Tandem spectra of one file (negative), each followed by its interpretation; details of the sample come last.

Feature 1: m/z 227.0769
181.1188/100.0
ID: Ion formula probably C7H15O8-. This scan alone may not settle the call. Much of the strong signal is not assigned to this ion. The spectrum may be mixed. Retention 15.4 min. CE 35.

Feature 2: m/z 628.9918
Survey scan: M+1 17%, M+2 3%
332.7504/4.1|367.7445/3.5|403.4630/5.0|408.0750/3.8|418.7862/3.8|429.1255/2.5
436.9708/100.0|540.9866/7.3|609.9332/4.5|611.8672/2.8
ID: Likely inorganic or metal-containing ion. Retention 15.5 min. CE 35.

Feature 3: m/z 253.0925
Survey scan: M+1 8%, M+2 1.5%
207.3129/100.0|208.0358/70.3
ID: Ion formula probably C9H17O8-. This scan alone may not settle the call. Much of the strong signal is not assigned to this ion. Retention 15.6 min. CE 35.

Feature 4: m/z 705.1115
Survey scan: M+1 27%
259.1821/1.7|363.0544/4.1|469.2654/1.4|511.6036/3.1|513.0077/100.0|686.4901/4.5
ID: Formula candidates: C22H29N2O24- 0.12. Retention 15.6 min. CE 35.

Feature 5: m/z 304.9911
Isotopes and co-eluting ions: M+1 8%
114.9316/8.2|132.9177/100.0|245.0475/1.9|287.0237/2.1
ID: Likely inorganic or metal-containing ion. Retention 15.6 min. CE 35.

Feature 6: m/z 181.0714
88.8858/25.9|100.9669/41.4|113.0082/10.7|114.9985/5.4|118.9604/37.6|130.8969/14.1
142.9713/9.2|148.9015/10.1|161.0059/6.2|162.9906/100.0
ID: Ion formula probably C6H13O6-. This scan alone may not settle the call. Much of the strong signal is not assigned to this ion. The spectrum may be mixed. Retention 15.7 min. CE 35.

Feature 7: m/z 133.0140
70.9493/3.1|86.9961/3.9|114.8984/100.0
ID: Ion formula probably C4H5O5-. Much of the strong signal is not assigned to this ion. Retention 15.7 min. CE 35.

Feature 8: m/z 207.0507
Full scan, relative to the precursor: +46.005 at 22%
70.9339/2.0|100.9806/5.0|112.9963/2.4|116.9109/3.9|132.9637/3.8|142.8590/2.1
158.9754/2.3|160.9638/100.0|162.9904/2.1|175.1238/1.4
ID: Ion formula probably C7H11O7-. This scan alone may not settle the call. Much of the strong signal is not assigned to this ion. Retention 15.8 min. CE 35.

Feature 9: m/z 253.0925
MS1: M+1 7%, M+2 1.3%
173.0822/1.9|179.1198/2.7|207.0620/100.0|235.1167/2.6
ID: Ion formula probably C9H17O8-. This scan alone may not settle the call. Much of the strong signal is not assigned to this ion. Retention 15.9 min. CE 35.

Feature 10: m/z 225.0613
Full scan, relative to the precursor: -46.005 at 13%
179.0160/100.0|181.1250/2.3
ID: Ion formula probably C7H13O8-. This scan alone may not settle the call. Much of the strong signal is not assigned to this ion. Retention 15.9 min. CE 35.

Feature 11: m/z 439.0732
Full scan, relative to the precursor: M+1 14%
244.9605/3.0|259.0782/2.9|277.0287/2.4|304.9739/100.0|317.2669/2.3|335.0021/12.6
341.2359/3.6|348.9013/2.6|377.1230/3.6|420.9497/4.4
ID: Formula candidates: C19H20ClN2O6S- 0.23. Retention 16.0 min. CE 35.

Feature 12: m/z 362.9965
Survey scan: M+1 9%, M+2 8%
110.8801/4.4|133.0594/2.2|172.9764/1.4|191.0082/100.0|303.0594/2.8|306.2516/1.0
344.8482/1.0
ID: Formula candidates: C11H11N2O8S2- 0.78. If right, neutral C11H12N2O8S2, [M-H]-. Retention 16.0 min. CE 35.

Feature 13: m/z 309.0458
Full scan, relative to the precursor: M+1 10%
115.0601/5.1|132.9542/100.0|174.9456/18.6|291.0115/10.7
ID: Likely inorganic or metal-containing ion. Retention 16.1 min. CE 35.

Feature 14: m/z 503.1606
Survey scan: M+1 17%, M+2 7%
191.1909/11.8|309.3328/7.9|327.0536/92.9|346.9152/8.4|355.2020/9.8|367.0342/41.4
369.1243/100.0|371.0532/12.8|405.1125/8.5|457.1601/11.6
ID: Formula candidates: C23H27N4O7S- 0.15. Retention 16.2 min. CE 35.

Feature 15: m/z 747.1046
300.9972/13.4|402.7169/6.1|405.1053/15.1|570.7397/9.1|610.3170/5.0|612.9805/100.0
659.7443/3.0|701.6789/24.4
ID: Formula candidates: C25H32O24P- 0.09. Retention 16.2 min. CE 35.

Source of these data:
Listed for the study as a whole: Petroselinum crispum, blank sample
Acquired on: LTQ-FT (Thermo Fisher Scientific)
Sample: treatment: cultivation shelf grown; tissue: shoot; cultivar: Paramount
Project: LC-MS analysis of parsley
